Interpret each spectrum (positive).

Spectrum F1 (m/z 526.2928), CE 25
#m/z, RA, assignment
184.0730, 100, C5H15NO4P+
104.1072, 90, C5H14NO+
185.0765, 41, 
105.1105, 29, 
186.0775, 29, 
508.3661, 25, 
86.0968, 7, C5H12N+
106.1118, 6, 
343.3108, 3, 
87.1000, 2, 
Best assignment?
Probably LPE 22:6, C27H44NO7P, as [M+H]+. This scan alone may not settle the call. The spectrum may be mixed. Retention 165 s.

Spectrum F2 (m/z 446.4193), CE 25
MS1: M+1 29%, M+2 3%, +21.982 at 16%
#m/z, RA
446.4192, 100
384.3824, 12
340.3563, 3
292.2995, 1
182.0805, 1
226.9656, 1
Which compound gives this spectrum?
Tentative composition C26H56NO4+. This scan alone may not settle the call. Retention 152 s.

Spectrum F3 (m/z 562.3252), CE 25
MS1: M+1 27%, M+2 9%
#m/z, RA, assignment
104.1072, 100, C5H14NO+
503.2525, 42, C23H45KO7P+ loss of C3H9N
562.3254, 26, C26H54KNO7P+ precursor
86.0968, 13, C5H12N+
What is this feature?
Tentatively the lipid LPC 18:0 (C26H54NO7P, [M+K]+). Retention 165 s.

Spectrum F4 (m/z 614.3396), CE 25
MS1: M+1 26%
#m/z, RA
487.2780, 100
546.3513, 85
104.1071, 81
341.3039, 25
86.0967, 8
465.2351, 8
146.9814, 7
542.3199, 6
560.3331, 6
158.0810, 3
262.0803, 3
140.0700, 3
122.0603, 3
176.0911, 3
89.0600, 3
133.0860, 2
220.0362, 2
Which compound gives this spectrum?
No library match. Formula: undetermined. By mass alone: 104.1071 C5H14NO+, 86.0967 C5H12N+. Often a marker: 104.1071 (choline); isomers are possible. Retention 160 s.

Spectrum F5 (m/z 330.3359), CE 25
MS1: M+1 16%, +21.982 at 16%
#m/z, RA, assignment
330.3356, 100, C20H44NO2+ precursor
312.3253, 2, C20H42NO+ loss of H2O
301.2346, 1, 
227.2266, 1, 
106.0865, 1, C4H12NO2+
88.0757, 1, C4H10NO+
227.2469, 1, 
Identity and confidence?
Tentative composition C20H44NO2+. Retention 154 s.

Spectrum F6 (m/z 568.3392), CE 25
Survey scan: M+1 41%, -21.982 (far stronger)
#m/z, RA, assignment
184.0729, 100, C5H15NO4P+
104.1072, 12, C5H14NO+
86.0968, 7, C5H12N+
124.9997, 3, 
What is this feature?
Probably LPC 22:6, C30H50NO7P, as [M+H]+. Retention 165 s.

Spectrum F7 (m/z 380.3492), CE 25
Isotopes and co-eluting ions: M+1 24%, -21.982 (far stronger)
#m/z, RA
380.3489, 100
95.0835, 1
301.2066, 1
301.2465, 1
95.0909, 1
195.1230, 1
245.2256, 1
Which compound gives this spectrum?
The ion is C22H47NNaO2+. Another ion of the same compound would help confirm this. Retention 154 s.

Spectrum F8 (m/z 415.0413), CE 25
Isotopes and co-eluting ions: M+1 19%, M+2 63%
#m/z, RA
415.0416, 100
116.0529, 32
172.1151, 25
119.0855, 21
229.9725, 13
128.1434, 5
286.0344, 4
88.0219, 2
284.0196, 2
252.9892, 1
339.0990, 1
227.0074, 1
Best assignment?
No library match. Formula: undetermined. By mass alone: 128.1434 C8H18N+, 119.0855 C9H11+. Retention 161 s.

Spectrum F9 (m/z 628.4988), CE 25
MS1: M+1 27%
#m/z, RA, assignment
133.0857, 100, C6H13O3+
89.0601, 89, C4H9O2+
177.1118, 37, C8H17O4+
415.2519, 36, 
221.1380, 5, C10H21O5+
301.2431, 5, 
371.2258, 5, 
87.0446, 4, 
131.0707, 3, 
582.6206, 3, 
327.2022, 3, 
628.5035, 3, C32H70NO10+ precursor
144.9176, 3, 
110.9494, 3, 
102.1277, 3, 
Which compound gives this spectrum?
Tentatively CCCCCCCCCCCCCCOCCOCCOCCOCCOCCOCCOCCOCCOCCO or a related isomer (C32H66O10, [M+NH4]+). Retention 155 s.
Structure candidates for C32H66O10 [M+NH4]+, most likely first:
CCCCCCCCCCCCCCOCCOCCOCCOCCOCCOCCOCCOCCOCCO (0.65)
not listed (0.35)

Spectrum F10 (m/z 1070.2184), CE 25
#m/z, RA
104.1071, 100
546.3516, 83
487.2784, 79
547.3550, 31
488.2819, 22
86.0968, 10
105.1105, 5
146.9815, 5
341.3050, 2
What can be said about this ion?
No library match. Formula: undetermined. By mass alone: 104.1071 C5H14NO+, 86.0968 C5H12N+. Often a marker: 104.1071 (choline); isomers are possible. Retention 164 s.

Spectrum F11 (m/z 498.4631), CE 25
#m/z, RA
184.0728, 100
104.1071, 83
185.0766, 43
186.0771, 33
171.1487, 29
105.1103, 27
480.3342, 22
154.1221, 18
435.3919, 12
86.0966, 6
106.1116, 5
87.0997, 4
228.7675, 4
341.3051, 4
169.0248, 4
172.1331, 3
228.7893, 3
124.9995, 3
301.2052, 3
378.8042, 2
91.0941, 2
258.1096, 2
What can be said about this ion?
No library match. Formula: undetermined. By mass alone: 104.1071 C5H14NO+, 86.0966 C5H12N+. Often a marker: 104.1071 (choline); isomers are possible. The spectrum may be mixed. Retention 160 s.

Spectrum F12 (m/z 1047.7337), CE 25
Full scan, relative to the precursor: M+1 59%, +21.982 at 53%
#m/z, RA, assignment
524.3698, 100, 
104.1071, 48, C5H14NO+
184.0729, 47, C5H15NO4P+
506.3594, 14, C26H53NO6P+
1047.7334, 8, C52H109N2O14P2+ precursor
86.0968, 2, 
Which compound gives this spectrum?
The ion is C52H109N2O14P2+. Likely class: Glycerophospholipids. Retention 163 s.

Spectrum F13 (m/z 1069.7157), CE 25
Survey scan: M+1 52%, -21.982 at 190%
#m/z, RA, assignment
546.3516, 100, 
104.1071, 93, C5H14NO+
487.2783, 91, 
86.0968, 9, C5H12N+
1069.7153, 8, C52H108N2NaO14P2+ precursor
146.9815, 4, C2H5NaO4P+
341.3044, 2, 
538.3846, 2, 
Annotation?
The ion is C52H108N2NaO14P2+. Retention 163 s.

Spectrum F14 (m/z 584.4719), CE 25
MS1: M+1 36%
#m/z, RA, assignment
133.0857, 100, C6H13O3+
89.0600, 81, C4H9O2+
371.2264, 44, 
177.1120, 38, C8H17O4+
301.2251, 9, 
409.2887, 8, 
155.0102, 6, 
327.1982, 5, 
332.2573, 5, 
549.4861, 4, 
221.1368, 4, 
87.0446, 3, 
104.1073, 3, 
283.1756, 3, 
110.9515, 3, 
239.1458, 3, 
204.7842, 3, 
284.0463, 3, 
263.1606, 3, 
146.9954, 3, 
Which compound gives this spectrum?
Tentatively CCCCCCCCCCCCCCOCCOCCOCCOCCOCCOCCOCCOCCO or a related isomer (C30H62O9, [M+NH4]+). Retention 152 s.
Structure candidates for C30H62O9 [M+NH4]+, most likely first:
CCCCCCCCCCCCCCOCCOCCOCCOCCOCCOCCOCCOCCO (0.59)
not listed (0.41)

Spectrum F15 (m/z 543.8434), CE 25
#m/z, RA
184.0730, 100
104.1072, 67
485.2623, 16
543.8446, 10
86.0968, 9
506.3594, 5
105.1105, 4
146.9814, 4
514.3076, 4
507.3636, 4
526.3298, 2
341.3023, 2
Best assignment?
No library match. Formula: undetermined. By mass alone: 104.1072 C5H14NO+, 86.0968 C5H12N+. Often a marker: 104.1072 (choline); isomers are possible. The spectrum may be mixed. Retention 165 s.

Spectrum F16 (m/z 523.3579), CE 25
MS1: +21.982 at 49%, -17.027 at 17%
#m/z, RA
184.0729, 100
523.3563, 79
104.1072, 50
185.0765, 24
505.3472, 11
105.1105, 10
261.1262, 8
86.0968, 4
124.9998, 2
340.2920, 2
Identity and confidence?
The ion is C26H53NO7P+. The selected precursor is its M+1 isotope peak. Retention 164 s.

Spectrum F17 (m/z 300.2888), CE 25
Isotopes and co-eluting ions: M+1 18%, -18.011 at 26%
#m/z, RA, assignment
300.2892, 100, C18H38NO2+ precursor
283.2621, 54, 
282.2799, 32, C18H36NO+ loss of H2O
95.0856, 10, C7H11+
85.1012, 7, C6H13+
239.2363, 6, C16H31O+ loss of C2H7NO
133.0855, 6, 
89.0599, 6, 
283.1755, 5, 
83.0858, 5, C6H11+
81.0702, 5, C6H9+
109.1011, 5, C8H13+ loss of C10H25NO2
282.3132, 4, 
91.0545, 4, C7H7+
123.1164, 4, C9H15+ loss of C9H23NO2
265.1805, 3, 
177.1122, 3, 
104.0271, 2, 
What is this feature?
The ion is C18H38NO2+. Retention 155 s.

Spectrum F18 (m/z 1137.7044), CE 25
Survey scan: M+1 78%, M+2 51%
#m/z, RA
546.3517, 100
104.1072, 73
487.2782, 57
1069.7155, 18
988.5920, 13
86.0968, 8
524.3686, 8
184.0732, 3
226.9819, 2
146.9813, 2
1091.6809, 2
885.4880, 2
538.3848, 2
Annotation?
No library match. Formula: undetermined. By mass alone: 104.1072 C5H14NO+, 86.0968 C5H12N+. Often a marker: 104.1072 (choline); isomers are possible. Retention 164 s.

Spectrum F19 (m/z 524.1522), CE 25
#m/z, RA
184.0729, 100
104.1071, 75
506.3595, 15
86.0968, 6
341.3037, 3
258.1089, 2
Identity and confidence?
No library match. Tentative formulas, best first: C25H27NNaO10+, score 0.39. By mass alone: 104.1071 C5H14NO+, 86.0968 C5H12N+. Often a marker: 104.1071 (choline); isomers are possible. The spectrum may be mixed. Retention 164 s.

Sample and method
Organism or sample type: Mus musculus
Mass spectrometer: Thermo Q Exactive Plus Orbitrap
Treatment: 24 h fasting then N-acetylcysteine
Time: 3 h NAC
Material: liver
Genotype: wild type
Method: positive mode, reversed phase C18
Sample: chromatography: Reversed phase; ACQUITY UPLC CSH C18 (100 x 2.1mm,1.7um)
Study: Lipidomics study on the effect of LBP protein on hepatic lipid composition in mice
